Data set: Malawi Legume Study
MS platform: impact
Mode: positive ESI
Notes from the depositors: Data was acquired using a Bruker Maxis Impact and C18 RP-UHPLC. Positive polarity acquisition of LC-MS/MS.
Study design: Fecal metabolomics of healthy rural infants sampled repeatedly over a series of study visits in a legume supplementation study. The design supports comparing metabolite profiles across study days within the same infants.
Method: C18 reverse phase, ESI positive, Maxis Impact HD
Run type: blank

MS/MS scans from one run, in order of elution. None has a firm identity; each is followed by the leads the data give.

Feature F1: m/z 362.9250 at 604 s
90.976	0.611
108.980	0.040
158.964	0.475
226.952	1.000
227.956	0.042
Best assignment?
Reads as inorganic or metal-containing ion. Estimated probability 0.80.

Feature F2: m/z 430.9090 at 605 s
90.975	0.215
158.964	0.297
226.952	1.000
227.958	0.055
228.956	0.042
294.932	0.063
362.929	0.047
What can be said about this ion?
Reads as inorganic or metal-containing ion. Estimated probability 0.80.

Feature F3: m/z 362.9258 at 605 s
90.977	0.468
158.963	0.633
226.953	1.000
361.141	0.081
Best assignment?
Reads as inorganic or metal-containing ion. Estimated probability 0.80.

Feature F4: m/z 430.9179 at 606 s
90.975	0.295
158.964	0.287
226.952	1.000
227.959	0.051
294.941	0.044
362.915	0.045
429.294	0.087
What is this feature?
Reads as inorganic or metal-containing ion. Estimated probability 0.80.

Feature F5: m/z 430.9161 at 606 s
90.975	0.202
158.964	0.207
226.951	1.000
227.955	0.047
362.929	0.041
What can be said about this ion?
Reads as inorganic or metal-containing ion. Estimated probability 0.80.

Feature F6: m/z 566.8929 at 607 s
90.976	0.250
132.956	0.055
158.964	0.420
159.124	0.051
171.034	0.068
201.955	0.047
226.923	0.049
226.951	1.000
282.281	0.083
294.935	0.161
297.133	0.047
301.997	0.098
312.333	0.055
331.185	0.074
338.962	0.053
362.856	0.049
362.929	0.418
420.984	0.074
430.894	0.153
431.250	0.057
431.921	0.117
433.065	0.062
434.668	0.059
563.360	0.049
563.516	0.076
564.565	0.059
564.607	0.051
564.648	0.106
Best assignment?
Reads as inorganic or metal-containing ion. This scan alone may not settle the call. Estimated probability 0.68.

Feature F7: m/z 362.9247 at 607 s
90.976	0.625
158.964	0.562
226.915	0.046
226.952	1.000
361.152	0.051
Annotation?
Reads as inorganic or metal-containing ion. Estimated probability 0.80.

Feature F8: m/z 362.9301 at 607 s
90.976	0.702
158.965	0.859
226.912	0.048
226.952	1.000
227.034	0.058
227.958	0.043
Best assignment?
Reads as inorganic or metal-containing ion. Estimated probability 0.80.

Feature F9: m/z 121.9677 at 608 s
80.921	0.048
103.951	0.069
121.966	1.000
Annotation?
Reads as inorganic or metal-containing ion. Estimated probability 0.80.

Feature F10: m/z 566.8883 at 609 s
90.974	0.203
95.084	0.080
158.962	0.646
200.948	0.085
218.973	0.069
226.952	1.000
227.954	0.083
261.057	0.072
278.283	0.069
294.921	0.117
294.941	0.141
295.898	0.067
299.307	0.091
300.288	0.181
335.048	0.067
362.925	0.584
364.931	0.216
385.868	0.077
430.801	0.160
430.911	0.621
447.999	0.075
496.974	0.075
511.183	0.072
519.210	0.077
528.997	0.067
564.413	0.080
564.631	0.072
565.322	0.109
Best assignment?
Reads as inorganic or metal-containing ion. This scan alone may not settle the call. Estimated probability 0.74.

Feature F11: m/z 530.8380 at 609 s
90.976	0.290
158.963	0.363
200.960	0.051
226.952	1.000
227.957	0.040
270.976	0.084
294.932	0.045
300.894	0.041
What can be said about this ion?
Reads as inorganic or metal-containing ion. Estimated probability 0.80.

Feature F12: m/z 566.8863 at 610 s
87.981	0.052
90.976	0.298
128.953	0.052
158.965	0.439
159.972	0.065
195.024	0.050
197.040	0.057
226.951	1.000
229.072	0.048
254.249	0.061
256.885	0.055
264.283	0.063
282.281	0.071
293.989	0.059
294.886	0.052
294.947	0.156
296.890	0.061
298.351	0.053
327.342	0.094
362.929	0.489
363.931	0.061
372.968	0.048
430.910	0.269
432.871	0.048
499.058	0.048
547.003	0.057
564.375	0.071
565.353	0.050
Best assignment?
Reads as inorganic or metal-containing ion. This scan alone may not settle the call. Estimated probability 0.74.

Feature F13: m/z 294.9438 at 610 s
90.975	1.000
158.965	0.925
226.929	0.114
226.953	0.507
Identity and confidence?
Likely salt cluster ion: C4O4F6Na3+. Estimated probability 0.97.

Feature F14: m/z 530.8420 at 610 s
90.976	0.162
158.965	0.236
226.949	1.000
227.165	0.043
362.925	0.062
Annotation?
Reads as inorganic or metal-containing ion. Estimated probability 0.80.

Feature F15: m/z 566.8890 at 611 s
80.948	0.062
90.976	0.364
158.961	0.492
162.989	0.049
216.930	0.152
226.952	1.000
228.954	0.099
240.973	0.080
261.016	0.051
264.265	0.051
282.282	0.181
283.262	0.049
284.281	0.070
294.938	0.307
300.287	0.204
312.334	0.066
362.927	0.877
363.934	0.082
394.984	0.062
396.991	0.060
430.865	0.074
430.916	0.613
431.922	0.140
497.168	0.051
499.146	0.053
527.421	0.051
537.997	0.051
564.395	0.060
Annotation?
Reads as inorganic or metal-containing ion. Estimated probability 0.80.
